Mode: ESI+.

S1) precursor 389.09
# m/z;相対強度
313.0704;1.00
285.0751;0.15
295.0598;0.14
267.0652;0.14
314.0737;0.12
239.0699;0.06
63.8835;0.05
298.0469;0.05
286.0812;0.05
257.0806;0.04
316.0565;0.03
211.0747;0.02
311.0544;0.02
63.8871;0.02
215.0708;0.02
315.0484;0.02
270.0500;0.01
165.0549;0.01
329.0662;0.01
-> Likely metal adduct ion. Confidence 0.77. RT = 4.1 min

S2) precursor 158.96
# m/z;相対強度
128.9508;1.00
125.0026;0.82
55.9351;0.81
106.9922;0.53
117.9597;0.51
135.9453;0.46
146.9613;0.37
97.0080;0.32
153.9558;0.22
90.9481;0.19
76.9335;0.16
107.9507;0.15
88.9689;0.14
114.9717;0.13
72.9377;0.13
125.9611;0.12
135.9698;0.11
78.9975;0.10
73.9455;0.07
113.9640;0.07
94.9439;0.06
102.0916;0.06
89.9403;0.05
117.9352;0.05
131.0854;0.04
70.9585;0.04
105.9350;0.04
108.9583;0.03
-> Likely inorganic or metal-containing ion. Confidence 0.80. RT = 4.3 min

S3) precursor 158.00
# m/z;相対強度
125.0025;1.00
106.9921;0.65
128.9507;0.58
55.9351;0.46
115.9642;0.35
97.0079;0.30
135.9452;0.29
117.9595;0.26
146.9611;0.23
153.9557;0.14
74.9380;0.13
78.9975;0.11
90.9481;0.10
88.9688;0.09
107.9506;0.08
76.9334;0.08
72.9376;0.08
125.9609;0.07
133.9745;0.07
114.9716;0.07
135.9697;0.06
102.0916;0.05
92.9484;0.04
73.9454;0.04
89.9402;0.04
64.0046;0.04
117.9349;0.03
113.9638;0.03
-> Likely inorganic or metal-containing ion. Confidence 0.80. RT = 4.2 min

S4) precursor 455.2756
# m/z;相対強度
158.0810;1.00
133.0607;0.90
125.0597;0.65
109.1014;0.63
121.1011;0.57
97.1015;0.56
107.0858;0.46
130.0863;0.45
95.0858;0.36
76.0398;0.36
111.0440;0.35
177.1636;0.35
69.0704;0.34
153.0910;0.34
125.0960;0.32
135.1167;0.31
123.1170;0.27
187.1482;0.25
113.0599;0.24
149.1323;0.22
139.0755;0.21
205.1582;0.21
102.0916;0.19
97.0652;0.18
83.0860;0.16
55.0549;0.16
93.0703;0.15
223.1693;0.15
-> Low-mass fragments fit 149.1323 C11H17+, 130.0863 C6H12NO2+, 125.0597 C7H9O2+, 113.0599 C6H9O2+, 111.0440 C6H7O2+, 109.1014 C8H13+, 107.0858 C8H11+, 102.0916 C5H12NO+, 97.1015 C7H13+, 97.0652 C6H9O+, 95.0858 C7H11+, 93.0703 C7H9+, 83.0860 C6H11+, 76.0398 C2H6NO2+, 69.0704 C5H9+, 55.0549 C4H7+. Formula: undetermined. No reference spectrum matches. RT = 4.1 min

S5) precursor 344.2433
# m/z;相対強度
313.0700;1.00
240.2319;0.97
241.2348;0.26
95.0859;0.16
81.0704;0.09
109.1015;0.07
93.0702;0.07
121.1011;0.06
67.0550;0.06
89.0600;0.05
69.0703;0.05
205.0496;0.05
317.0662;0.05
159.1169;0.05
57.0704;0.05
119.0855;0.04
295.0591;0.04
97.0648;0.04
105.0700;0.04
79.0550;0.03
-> Low-mass fragments fit 109.1015 C8H13+, 95.0859 C7H11+, 93.0702 C7H9+, 89.0600 C4H9O2+, 81.0704 C6H9+, 69.0703 C5H9+, 67.0550 C5H7+. Formula: undetermined. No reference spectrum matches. RT = 4.1 min

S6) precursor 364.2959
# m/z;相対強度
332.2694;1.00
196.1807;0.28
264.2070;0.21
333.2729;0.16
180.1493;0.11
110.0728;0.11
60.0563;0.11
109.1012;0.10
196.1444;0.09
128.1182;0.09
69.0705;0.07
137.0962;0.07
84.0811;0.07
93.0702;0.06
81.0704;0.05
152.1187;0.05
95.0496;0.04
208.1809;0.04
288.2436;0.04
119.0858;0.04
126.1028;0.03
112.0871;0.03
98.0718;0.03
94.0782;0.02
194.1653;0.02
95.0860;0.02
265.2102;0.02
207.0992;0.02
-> Low-mass fragments fit 137.0962 C9H13O+, 128.1182 C6H14N3+, 109.1012 C8H13+, 93.0702 C7H9+, 84.0811 C5H10N+, 81.0704 C6H9+, 69.0705 C5H9+. Formula: undetermined. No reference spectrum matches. RT = 4.2 min

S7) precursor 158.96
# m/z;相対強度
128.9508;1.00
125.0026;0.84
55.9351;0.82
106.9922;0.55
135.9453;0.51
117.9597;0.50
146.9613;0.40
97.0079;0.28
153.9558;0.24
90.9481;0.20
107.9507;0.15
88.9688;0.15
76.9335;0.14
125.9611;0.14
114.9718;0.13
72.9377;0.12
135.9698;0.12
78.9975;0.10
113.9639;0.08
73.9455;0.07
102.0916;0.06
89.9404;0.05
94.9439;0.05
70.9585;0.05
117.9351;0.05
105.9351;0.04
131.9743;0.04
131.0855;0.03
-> Likely inorganic or metal-containing ion. Confidence 0.80. RT = 4.2 min

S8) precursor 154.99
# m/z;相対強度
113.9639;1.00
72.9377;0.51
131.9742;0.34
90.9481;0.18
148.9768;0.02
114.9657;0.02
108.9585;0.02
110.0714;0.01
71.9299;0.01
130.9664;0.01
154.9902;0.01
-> Likely inorganic or metal-containing ion. Confidence 0.80. RT = 4.1 min

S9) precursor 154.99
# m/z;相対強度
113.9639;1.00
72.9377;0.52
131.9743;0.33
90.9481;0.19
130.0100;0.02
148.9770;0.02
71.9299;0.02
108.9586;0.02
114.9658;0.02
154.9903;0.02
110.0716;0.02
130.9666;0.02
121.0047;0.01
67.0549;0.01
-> Likely inorganic or metal-containing ion. Confidence 0.80. RT = 4.2 min

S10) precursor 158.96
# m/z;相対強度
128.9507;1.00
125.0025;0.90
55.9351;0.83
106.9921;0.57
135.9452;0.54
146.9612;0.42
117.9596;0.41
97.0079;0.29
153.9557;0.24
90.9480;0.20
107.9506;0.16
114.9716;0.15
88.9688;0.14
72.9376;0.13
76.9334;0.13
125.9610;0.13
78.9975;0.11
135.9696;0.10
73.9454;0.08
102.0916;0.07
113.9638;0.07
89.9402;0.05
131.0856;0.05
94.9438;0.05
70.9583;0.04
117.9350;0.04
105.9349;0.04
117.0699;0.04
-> Likely inorganic or metal-containing ion. Confidence 0.80. RT = 4.1 min

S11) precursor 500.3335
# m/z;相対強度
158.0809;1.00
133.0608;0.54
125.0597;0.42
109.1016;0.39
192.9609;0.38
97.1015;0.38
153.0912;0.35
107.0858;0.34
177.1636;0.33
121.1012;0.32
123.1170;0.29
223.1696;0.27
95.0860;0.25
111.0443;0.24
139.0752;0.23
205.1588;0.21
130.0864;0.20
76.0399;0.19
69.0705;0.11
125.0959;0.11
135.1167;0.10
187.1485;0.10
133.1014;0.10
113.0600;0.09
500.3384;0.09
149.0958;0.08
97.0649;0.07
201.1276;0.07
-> Low-mass fragments fit 130.0864 C6H12NO2+, 125.0597 C7H9O2+, 113.0600 C6H9O2+, 111.0443 C6H7O2+, 109.1016 C8H13+, 107.0858 C8H11+, 97.1015 C7H13+, 97.0649 C6H9O+, 95.0860 C7H11+, 76.0399 C2H6NO2+, 69.0705 C5H9+. Formula: undetermined. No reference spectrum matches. RT = 4.1 min

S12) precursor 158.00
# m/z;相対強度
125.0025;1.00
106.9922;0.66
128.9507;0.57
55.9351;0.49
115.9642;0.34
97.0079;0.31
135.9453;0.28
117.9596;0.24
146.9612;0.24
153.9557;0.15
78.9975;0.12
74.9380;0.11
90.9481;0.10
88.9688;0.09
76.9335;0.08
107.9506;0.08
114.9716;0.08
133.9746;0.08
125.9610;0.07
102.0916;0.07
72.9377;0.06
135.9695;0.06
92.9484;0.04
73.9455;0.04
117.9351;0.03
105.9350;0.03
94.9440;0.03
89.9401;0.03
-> Likely inorganic or metal-containing ion. Confidence 0.80. RT = 4.1 min

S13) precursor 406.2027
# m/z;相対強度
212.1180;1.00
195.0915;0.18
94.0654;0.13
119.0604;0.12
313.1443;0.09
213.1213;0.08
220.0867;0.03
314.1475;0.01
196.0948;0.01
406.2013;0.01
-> Low-mass fragments fit 119.0604 C7H7N2+, 94.0654 C6H8N+. Formula: undetermined. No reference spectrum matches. RT = 4.2 min

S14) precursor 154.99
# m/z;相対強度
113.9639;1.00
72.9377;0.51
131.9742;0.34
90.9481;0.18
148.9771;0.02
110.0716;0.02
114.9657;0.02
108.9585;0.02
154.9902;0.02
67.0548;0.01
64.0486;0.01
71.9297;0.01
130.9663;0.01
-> Likely inorganic or metal-containing ion. Confidence 0.80. RT = 4.2 min

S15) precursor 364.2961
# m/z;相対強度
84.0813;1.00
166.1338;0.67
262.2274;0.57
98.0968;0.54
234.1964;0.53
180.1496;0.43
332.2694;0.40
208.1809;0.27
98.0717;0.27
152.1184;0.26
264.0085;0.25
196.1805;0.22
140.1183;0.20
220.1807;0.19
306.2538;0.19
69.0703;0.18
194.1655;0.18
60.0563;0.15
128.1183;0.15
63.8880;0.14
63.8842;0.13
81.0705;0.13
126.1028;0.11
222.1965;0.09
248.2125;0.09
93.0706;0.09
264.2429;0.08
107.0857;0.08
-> Low-mass fragments fit 166.1338 C9H16N3+, 152.1184 C8H14N3+, 140.1183 C7H14N3+, 128.1183 C6H14N3+, 126.1028 C6H12N3+, 107.0857 C8H11+, 98.0968 C6H12N+, 98.0717 C4H8N3+, 93.0706 C7H9+, 84.0813 C5H10N+, 81.0705 C6H9+, 69.0703 C5H9+. Possible markers: 84.0813 (lysine or pipecolate immonium). Formula: undetermined. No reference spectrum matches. RT = 4.2 min

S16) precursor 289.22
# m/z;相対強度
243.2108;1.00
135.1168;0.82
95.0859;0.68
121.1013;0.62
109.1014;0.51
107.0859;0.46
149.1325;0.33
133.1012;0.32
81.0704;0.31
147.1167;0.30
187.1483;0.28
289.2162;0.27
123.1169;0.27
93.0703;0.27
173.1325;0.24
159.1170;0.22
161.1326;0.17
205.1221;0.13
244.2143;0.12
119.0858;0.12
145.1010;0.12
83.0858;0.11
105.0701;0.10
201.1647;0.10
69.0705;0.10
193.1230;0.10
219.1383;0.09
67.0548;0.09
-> Low-mass fragments fit 83.0858 C6H11+, 81.0704 C6H9+, 69.0705 C5H9+, 67.0548 C5H7+. Formula: undetermined. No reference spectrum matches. RT = 4.3 min

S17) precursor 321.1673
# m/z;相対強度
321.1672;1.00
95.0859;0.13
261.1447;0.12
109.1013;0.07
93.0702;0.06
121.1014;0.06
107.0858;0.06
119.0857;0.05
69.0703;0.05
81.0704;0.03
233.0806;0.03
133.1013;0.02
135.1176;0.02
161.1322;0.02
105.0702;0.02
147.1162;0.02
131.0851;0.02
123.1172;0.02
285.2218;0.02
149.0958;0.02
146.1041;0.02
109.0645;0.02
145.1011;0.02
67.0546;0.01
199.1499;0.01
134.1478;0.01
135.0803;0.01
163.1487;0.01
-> Low-mass fragments fit 163.1487 C12H19+, 161.1322 C12H17+, 145.1011 C11H13+, 131.0851 C10H11+, 119.0857 C9H11+, 109.1013 C8H13+, 107.0858 C8H11+, 105.0702 C8H9+, 95.0859 C7H11+, 93.0702 C7H9+, 81.0704 C6H9+, 69.0703 C5H9+, 67.0546 C5H7+. Formula: undetermined. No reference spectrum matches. RT = 4.1 min

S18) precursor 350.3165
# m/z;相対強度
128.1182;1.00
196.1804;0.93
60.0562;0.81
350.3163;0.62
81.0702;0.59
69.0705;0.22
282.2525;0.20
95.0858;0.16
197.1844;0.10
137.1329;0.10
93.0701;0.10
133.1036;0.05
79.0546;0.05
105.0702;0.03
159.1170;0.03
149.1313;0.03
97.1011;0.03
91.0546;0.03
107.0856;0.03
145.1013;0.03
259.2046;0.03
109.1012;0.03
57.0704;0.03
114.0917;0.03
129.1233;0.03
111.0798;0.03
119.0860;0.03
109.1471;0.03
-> Low-mass fragments fit 137.1329 C10H17+, 128.1182 C6H14N3+, 95.0858 C7H11+, 93.0701 C7H9+, 81.0702 C6H9+, 69.0705 C5H9+. Formula: undetermined. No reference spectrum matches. RT = 4.1 min

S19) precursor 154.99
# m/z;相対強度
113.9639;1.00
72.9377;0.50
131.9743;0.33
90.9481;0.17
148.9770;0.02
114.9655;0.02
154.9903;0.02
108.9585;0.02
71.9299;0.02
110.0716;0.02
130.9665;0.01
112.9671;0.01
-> Likely inorganic or metal-containing ion. Confidence 0.80. RT = 4.3 min

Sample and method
Organism: Euphorbiaceae
Instrument: Q-Exactive Plus
Preparation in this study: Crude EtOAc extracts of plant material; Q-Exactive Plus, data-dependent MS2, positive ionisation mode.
Run details: setting: New Caledonia; material: plant crude extract; method: Q-Exactive Plus, ddMS2, positive mode; extract: ethyl acetate
Title: New Caledonian Euphorbiaceae part1
Repository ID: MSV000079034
